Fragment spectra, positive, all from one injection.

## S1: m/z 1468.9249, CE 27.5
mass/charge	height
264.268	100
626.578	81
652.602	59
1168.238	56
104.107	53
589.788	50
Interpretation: Ion formula probably C73H132N3O26+. What was isolated is the M+2 isotope of that ion. tR 15.1 min.

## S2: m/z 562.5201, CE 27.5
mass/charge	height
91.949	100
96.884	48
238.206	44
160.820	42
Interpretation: Reads as inorganic or metal-containing ion. tR 15.6 min.

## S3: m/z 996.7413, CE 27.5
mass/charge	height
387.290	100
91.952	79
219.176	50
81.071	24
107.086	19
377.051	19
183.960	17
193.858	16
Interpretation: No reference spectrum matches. Formula: undetermined. Low-mass fragments fit 107.086 C8H11+, 81.071 C6H9+. tR 16.0 min.

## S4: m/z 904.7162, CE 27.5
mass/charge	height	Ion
184.074	100	C5H15NO4P+
91.954	8
86.097	6	C5H12N+
Interpretation: Likely formula C54H98NO7P ([M+H]+, ion C54H99NO7P+). Class: Glycerophospholipids. tR 16.3 min.

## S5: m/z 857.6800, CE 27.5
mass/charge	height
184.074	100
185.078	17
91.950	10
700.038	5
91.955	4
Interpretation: Ion formula probably C49H95NO8P+. tR 16.6 min.

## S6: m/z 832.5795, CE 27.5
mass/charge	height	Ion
91.952	100
184.074	73	C5H15NO4P+
649.517	55
86.097	47	C5H12N+
146.982	37
512.479	25
261.126	22
Interpretation: Ion formula probably C48H83NO8P+. This scan alone may not settle the call. tR 16.8 min.

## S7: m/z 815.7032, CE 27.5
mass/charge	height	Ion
184.074	100	C5H15NO4P+
Interpretation: Likely formula C47H95N2O6P ([M+H]+, ion C47H96N2O6P+). Class: Sphingolipids. tR 17.2 min.

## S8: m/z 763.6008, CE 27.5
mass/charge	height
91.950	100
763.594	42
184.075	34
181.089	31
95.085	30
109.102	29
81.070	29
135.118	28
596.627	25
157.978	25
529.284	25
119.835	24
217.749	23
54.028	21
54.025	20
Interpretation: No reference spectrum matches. Formula: undetermined. Low-mass fragments fit 135.118 C10H15+, 109.102 C8H13+, 81.070 C6H9+. tR 18.4 min.

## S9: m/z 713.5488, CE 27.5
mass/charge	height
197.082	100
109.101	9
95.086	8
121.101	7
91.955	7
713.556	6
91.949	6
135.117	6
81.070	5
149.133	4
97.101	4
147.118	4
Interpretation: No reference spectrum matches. Ranked ion formulas (unconfirmed): C41H78O7P+, score 0.58; C48H73O4+, score 0.11. The first would be C41H77O7P as [M+H]+. Under C41H78O7P+: fragment formulas: 197.082 C10H13O4+, 149.133 C11H17+, 147.118 C11H15+, 135.117 C10H15+, 121.101 C9H13+, 109.101 C8H13+, 97.101 C7H13+, 95.086 C7H11+, 81.070 C6H9+. tR 18.5 min.

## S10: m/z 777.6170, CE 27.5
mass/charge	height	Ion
777.616	100	C42H86N2O8P+ (precursor)
181.087	94	C10H13O3+
95.086	63	C7H11+
91.955	63
91.949	56
81.070	54	C6H9+
109.102	47	C8H13+
135.116	44	C10H15+
418.209	41
431.272	38
475.661	37
405.112	36
355.231	35
107.086	31	C8H11+
Interpretation: Ion formula probably C42H86N2O8P+. This ion alone may not settle the call. tR 18.5 min.

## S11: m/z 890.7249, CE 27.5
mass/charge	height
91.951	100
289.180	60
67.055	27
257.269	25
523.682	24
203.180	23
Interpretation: Ion formula probably C57H96NO6+. tR 18.8 min.

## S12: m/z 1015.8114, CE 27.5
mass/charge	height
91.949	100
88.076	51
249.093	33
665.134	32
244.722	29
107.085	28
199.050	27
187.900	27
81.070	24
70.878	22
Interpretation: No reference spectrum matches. Formula: undetermined. Low-mass fragments fit 88.076 C4H10NO+, 81.070 C6H9+. The spectrum may be mixed. tR 19.5 min.

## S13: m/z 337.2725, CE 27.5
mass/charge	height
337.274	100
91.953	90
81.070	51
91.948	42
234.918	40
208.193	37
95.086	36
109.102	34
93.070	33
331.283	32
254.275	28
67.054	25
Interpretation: Ion formula probably C21H37O3+. May be an in-source fragment. tR 19.5 min.

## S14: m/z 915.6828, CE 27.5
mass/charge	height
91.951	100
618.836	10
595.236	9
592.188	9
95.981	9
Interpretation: Ion formula probably C57H96KO6+. This ion alone may not settle the call. Some main peaks are unassigned, so the spectrum may be mixed. tR 19.6 min.

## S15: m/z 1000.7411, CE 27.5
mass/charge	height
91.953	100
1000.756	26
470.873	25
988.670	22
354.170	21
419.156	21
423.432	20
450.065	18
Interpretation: Ion formula probably C65H100NaO6+. What was isolated is the M+1 isotope of that ion. tR 19.7 min.

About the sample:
Organism: Mus musculus
Acquired on: Thermo Q Exactive Orbitrap
Material: blood plasma
Medium: high-fat diet
Treatment: vehicle
This injection: diet: HFD; chromatography: Reversed phase; Thermo Acclaim C30 (150 x 2.1mm,3um); sample source: Plasma
Project: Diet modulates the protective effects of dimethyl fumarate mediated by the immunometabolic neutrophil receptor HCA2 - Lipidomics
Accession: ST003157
